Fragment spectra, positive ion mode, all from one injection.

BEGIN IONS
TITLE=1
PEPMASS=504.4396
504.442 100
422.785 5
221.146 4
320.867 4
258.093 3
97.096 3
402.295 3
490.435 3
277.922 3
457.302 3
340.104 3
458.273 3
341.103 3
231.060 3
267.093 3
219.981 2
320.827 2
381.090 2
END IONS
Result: The ion is C30H59NNaO3+. Another ion of the same compound would help confirm this. It comes off at 8.7 min.

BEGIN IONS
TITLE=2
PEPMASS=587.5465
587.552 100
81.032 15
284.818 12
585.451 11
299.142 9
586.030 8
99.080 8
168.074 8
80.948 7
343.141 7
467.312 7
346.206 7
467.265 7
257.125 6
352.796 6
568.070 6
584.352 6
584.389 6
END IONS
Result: Ion formula probably C36H72N2NaO2+. Another ion of the same compound would help confirm this. It comes off at 8.7 min.

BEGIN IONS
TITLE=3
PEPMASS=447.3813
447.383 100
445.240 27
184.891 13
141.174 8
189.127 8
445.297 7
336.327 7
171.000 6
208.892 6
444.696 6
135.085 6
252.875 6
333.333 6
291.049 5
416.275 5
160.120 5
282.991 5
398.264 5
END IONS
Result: Ion formula probably C29H51O3+. This scan alone may not settle the call. It comes off at 8.8 min.

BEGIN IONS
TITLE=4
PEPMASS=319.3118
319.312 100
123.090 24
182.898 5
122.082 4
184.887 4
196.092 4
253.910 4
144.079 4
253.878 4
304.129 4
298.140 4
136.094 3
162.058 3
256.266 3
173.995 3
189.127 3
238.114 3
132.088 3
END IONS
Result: Ion formula probably C21H39N2+. It comes off at 8.7 min.

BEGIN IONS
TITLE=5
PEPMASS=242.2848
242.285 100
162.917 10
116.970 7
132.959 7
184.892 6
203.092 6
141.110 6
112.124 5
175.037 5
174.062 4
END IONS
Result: Ion formula probably C16H36N+. It comes off at 8.5 min.

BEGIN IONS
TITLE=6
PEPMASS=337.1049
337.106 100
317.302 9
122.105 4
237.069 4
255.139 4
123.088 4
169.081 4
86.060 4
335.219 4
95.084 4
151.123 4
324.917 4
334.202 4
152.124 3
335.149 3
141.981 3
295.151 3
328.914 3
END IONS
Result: Ion formula probably C18H18NaO5+. This scan alone may not settle the call. It comes off at 8.5 min.

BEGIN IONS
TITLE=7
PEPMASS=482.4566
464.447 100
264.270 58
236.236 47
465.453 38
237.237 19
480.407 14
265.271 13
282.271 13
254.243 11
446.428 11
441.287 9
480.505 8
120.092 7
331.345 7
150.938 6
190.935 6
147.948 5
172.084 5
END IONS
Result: Ion formula probably C30H60NO3+. Another ion of the same compound would help confirm this. Estimated probability 0.67. It comes off at 8.7 min.
Peak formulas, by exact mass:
  236.236: C16H30N+
  264.270: C18H34N+
  464.447: C30H58NO2+

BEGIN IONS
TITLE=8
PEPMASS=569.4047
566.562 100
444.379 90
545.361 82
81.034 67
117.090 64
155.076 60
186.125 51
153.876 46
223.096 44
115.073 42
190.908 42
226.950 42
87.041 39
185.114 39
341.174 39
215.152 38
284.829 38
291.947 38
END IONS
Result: Ion formula probably C32H57O8+. Some main peaks are unassigned, so the spectrum may be mixed. It comes off at 8.6 min.

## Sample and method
Species: Homo sapiens
Mass spectrometer: impact
Time: day 2
Material: feces
Method: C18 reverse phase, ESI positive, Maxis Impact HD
Extract: ethanol-water (9:1)
Clinical group: healthy
Data set: Malawi Legume Study
Repository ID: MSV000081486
